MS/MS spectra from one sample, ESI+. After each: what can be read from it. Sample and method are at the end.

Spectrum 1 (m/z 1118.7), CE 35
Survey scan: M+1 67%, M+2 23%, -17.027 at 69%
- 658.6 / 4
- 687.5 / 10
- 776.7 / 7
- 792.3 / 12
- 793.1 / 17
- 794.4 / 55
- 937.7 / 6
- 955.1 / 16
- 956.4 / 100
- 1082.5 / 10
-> Ion formula probably C60H96N9O11+. Another ion of the same compound would help confirm this. tR 32.9 min.

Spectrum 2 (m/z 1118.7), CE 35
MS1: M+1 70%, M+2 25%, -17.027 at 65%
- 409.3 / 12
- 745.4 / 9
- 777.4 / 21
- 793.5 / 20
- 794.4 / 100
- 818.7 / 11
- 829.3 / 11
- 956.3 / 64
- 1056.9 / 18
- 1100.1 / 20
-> Ion formula probably C60H96N9O11+. Another ion of the same compound would help confirm this. tR 33.7 min.

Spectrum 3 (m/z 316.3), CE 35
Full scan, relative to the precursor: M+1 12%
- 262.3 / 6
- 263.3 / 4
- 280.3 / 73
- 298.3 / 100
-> Composition C18H38NO3+; not identified further. This scan alone may not settle the call. tR 33.8 min.

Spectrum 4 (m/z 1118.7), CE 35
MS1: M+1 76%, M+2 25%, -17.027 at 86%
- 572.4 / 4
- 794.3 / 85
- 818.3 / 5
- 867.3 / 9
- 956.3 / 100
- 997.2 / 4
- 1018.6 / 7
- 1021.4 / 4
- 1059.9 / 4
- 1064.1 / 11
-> Ion formula probably C60H96N9O11+. Another ion of the same compound would help confirm this. tR 34.5 min.

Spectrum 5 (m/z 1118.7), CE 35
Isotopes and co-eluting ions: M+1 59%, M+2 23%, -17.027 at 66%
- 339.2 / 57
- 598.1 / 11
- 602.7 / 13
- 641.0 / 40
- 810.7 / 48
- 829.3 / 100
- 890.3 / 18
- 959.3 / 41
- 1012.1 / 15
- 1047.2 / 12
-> Ion formula probably C60H96N9O11+. Another ion of the same compound would help confirm this. tR 35.0 min.

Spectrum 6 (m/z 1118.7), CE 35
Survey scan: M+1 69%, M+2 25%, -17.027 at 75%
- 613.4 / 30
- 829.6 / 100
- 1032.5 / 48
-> Ion formula probably C60H96N9O11+. Another ion of the same compound would help confirm this. tR 35.6 min.

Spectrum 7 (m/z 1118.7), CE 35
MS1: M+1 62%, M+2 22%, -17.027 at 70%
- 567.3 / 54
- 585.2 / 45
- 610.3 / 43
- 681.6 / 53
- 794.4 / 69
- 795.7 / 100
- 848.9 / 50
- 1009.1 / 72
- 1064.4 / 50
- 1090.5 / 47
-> Ion formula probably C60H96N9O11+. Another ion of the same compound would help confirm this. tR 35.8 min.

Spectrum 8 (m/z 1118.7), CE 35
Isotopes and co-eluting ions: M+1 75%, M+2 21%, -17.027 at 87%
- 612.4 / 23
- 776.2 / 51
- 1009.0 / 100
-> Ion formula probably C60H96N9O11+. Another ion of the same compound would help confirm this. tR 35.8 min.

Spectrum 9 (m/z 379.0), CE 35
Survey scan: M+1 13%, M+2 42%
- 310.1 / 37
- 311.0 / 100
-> Reads as inorganic or metal-containing ion. This scan alone may not settle the call. tR 36.1 min.

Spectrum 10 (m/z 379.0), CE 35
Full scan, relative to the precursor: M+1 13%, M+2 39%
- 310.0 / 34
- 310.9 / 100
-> Reads as inorganic or metal-containing ion. This scan alone may not settle the call. tR 36.2 min.

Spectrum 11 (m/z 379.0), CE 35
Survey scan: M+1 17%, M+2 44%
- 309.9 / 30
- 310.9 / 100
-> Reads as inorganic or metal-containing ion. This scan alone may not settle the call. tR 36.3 min.

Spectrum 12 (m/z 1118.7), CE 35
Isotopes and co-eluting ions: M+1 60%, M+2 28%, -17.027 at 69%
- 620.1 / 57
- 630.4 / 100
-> Ion formula probably C60H96N9O11+. Another ion of the same compound would help confirm this. tR 36.3 min.

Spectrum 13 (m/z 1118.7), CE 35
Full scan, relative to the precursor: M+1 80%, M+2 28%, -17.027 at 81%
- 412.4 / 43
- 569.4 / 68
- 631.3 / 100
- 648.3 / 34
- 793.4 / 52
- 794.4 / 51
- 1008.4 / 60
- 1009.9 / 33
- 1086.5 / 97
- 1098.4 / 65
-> Ion formula probably C60H96N9O11+. Another ion of the same compound would help confirm this. tR 36.4 min.

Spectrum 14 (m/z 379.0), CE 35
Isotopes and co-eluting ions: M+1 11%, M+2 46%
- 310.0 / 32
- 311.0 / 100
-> Reads as inorganic or metal-containing ion. This scan alone may not settle the call. tR 36.4 min.

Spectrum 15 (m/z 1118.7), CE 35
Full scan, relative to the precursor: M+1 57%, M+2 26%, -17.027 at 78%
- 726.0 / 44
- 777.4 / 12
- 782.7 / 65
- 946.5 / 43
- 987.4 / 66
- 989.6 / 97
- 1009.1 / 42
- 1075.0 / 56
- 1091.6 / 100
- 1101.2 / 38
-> Ion formula probably C60H96N9O11+. Another ion of the same compound would help confirm this. tR 36.9 min.

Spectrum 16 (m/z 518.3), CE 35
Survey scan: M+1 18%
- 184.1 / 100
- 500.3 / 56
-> A weak lead: LPC 18:3, C26H48NO7P, [M+H]+. This scan alone may not settle the call. tR 36.9 min.

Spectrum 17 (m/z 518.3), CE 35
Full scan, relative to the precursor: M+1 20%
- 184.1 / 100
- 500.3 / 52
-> Ion formula probably C26H49NO7P+. This scan alone may not settle the call. tR 36.9 min.

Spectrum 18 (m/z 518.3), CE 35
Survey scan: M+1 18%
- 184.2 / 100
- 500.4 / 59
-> Ion formula probably C26H49NO7P+. This scan alone may not settle the call. tR 37.0 min.

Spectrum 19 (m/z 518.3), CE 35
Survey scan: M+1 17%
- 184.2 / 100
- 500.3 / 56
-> Ion formula probably C26H49NO7P+. This scan alone may not settle the call. tR 37.0 min.

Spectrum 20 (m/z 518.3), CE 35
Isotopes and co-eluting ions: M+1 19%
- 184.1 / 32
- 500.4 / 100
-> Ion formula probably C26H49NO7P+. This scan alone may not settle the call. tR 37.5 min.

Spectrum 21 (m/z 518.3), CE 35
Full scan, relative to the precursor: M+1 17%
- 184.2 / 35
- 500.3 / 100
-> Ion formula probably C26H49NO7P+. This scan alone may not settle the call. tR 37.5 min.

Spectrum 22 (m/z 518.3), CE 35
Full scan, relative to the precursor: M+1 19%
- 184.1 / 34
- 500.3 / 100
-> Ion formula probably C26H49NO7P+. This scan alone may not settle the call. tR 37.5 min.

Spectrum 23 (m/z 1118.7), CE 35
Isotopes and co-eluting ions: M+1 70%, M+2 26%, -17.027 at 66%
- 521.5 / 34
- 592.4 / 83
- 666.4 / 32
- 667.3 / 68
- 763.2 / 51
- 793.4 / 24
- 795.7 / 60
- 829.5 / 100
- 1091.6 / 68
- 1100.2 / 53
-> Ion formula probably C60H96N9O11+. Another ion of the same compound would help confirm this. tR 37.5 min.

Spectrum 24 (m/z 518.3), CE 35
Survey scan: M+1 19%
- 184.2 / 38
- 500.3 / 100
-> Ion formula probably C26H49NO7P+. This scan alone may not settle the call. tR 37.6 min.

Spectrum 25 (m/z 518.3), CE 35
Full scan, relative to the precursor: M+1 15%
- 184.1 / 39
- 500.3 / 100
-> Ion formula probably C26H49NO7P+. This scan alone may not settle the call. tR 37.6 min.

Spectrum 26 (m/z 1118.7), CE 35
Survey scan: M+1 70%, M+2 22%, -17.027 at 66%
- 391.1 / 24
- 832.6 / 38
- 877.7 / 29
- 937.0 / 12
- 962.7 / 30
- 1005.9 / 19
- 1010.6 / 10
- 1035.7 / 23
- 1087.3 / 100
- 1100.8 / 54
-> Ion formula probably C60H96N9O11+. Another ion of the same compound would help confirm this. tR 37.9 min.

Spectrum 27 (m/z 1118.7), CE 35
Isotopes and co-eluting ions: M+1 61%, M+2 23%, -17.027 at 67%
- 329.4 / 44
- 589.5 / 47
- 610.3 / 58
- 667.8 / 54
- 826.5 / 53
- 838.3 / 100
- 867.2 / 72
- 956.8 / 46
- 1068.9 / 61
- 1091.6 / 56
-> Ion formula probably C60H96N9O11+. Another ion of the same compound would help confirm this. tR 38.4 min.

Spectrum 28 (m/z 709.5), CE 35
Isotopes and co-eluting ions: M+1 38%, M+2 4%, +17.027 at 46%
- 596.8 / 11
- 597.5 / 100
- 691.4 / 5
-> Tentatively CCC=CCC=CCC=CCCCCCCCC(=O)OC(COC(=O)CCCCCCCC=CCC=CCCCCC)COP(=O)(O)OC or a related isomer (C40H69O8P, [M+H]+). This scan alone may not settle the call. tR 38.5 min.
Ranked candidates for C40H69O8P [M+H]+: CCC=CCC=CCC=CCCCCCCCCCC(=O)OC(COC(=O)CCCCCCCC=CCC=CCCC)COP(=O)(O)OC, p=0.11 | CCC=CCC=CCC=CCC=CCCCCCCCCC(=O)OC(COC(=O)CCCCCCCC=CCCCC)COP(=O)(O)OC, p=0.07 | CCC=CCC=CCC=CCCCCCCCC(=O)OC(COC(=O)CCCCCCCC=CCC=CCCCCC)COP(=O)(O)OC, p=0.07 | CCC=CCC=CCC=CCC=CCCCCCCC(=O)OC(COC(=O)CCCCCCCC=CCCCCCC)COP(=O)(O)OC, p=0.06 | CCC=CCC=CCC=CCCCCCC(=O)OC(COC(=O)CCCCCCCCCC=CCC=CCCCCC)COP(=O)(O)OC, p=0.05 | other, p=0.64

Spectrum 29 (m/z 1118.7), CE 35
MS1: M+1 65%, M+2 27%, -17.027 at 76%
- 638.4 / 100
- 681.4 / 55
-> Ion formula probably C60H96N9O11+. Another ion of the same compound would help confirm this. tR 39.4 min.

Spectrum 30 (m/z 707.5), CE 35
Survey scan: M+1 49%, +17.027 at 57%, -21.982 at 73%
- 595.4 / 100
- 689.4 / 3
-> A weak lead: PA 35:3, C38H69O8P, [M+Na]+. Another ion of the same compound would help confirm this. tR 39.5 min.

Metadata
Organism listed for the study: Brassica oleracea var. capitata
MS platform: LTQ-FT (Thermo Fisher Scientific)
This injection: organism: Brassica oleracea var. capitata; cultivar: Kinkei201gou; tissue: leaf
Title: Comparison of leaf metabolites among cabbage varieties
